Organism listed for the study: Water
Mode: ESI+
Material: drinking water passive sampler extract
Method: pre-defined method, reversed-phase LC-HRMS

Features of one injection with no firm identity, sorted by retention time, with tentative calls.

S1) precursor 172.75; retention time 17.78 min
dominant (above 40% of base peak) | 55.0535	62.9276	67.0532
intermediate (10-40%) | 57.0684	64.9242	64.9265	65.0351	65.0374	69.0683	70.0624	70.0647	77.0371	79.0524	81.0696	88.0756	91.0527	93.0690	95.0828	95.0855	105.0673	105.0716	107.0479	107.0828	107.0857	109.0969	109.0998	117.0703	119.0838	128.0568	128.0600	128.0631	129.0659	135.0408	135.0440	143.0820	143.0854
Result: Formula: undetermined. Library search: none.

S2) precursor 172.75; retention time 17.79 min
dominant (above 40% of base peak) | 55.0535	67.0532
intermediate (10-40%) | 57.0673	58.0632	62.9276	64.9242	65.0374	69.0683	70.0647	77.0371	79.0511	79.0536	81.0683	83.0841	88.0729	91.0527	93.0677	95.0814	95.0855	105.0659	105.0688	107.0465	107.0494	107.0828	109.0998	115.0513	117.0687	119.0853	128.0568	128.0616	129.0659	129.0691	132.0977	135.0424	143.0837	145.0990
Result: Formula: undetermined. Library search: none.

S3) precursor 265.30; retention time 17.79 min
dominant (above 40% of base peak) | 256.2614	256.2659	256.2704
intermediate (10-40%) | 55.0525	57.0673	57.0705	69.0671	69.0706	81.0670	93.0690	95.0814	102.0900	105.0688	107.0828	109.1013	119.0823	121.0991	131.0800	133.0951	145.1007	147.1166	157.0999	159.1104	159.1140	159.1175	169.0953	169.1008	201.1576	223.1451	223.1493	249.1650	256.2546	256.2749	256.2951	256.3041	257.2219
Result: Formula: undetermined. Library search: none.

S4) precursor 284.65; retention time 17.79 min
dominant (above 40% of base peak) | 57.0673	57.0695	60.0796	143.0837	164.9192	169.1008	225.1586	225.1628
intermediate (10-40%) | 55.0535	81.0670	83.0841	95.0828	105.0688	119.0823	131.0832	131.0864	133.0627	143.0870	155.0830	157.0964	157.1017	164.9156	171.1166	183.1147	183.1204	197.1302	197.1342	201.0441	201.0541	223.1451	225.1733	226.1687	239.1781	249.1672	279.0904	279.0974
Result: Small ions: 57.0695 C4H9+. Formula: undetermined. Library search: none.

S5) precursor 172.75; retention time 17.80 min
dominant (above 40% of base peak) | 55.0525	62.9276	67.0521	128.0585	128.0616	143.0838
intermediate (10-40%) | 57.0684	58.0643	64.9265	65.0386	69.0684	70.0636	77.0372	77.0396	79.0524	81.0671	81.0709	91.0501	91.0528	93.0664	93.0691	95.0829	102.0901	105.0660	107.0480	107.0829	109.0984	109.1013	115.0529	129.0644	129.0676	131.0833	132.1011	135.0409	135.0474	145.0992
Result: Formula: undetermined. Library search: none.

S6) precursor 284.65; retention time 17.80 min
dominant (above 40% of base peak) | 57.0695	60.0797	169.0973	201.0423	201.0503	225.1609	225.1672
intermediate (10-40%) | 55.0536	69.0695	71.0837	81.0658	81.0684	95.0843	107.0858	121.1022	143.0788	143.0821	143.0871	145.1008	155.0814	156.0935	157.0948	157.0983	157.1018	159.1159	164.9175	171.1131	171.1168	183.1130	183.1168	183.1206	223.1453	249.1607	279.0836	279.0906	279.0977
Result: Small ions: 69.0695 C5H9+, 57.0695 C4H9+. Formula: undetermined. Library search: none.

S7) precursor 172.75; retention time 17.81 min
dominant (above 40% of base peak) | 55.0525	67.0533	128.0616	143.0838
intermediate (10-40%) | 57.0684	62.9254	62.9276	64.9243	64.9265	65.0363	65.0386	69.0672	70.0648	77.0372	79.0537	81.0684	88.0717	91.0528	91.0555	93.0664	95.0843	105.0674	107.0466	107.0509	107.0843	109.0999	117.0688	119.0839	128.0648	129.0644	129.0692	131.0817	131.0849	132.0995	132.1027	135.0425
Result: Formula: undetermined. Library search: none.

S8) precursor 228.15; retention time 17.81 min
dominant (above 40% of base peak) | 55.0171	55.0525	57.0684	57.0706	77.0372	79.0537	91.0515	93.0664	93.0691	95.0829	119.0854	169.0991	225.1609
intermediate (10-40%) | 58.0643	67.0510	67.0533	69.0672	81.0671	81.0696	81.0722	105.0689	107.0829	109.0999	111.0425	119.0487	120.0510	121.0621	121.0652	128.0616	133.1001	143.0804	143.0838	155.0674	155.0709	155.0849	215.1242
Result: Small ions: 119.0854 C9H11+, 81.0696 C6H9+. Formula: undetermined. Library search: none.

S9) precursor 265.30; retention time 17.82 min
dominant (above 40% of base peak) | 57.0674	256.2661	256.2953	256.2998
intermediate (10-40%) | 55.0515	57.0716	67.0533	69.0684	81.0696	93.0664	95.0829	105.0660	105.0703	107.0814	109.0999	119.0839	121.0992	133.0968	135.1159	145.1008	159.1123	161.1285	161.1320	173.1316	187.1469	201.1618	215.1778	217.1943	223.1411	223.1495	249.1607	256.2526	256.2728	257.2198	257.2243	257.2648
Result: Formula: undetermined. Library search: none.

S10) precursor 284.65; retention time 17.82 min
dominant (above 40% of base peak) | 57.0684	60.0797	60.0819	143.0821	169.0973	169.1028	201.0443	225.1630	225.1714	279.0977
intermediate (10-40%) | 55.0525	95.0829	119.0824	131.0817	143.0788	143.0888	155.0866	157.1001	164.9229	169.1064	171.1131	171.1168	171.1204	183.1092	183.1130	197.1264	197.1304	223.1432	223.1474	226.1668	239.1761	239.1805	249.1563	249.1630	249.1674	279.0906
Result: Formula: undetermined. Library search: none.

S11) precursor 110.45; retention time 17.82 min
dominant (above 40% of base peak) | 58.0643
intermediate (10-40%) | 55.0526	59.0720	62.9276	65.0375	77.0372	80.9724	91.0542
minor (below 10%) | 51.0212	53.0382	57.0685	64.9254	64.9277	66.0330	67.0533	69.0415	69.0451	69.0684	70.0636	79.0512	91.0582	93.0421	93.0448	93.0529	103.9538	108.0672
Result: Formula: undetermined. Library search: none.

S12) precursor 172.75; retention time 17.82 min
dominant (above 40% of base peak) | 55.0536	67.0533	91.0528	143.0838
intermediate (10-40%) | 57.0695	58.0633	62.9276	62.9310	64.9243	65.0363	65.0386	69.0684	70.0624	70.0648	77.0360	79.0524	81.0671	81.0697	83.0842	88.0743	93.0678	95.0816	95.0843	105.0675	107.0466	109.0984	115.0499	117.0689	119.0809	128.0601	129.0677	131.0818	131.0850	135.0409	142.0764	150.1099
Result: Formula: undetermined. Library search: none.

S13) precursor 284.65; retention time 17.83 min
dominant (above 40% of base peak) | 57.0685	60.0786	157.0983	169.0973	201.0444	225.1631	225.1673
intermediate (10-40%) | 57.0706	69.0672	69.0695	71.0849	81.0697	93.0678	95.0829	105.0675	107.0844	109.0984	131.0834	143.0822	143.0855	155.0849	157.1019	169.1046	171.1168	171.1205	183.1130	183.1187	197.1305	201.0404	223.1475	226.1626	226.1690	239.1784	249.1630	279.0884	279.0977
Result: Small ions: 81.0697 C6H9+, 69.0695 C5H9+. Formula: undetermined. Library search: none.

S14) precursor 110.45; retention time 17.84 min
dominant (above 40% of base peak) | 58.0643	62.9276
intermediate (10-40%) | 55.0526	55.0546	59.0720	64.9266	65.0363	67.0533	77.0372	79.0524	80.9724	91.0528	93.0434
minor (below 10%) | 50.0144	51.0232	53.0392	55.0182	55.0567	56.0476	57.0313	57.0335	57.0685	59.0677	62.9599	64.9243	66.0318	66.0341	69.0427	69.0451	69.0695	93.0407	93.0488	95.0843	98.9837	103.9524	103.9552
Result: Formula: undetermined. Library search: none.

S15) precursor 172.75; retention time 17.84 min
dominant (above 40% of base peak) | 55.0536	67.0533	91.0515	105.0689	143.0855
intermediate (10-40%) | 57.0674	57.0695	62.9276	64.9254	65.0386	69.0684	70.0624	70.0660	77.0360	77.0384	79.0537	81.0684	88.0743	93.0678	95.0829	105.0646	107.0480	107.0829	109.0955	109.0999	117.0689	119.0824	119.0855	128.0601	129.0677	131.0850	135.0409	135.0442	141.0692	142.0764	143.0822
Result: Formula: undetermined. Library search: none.
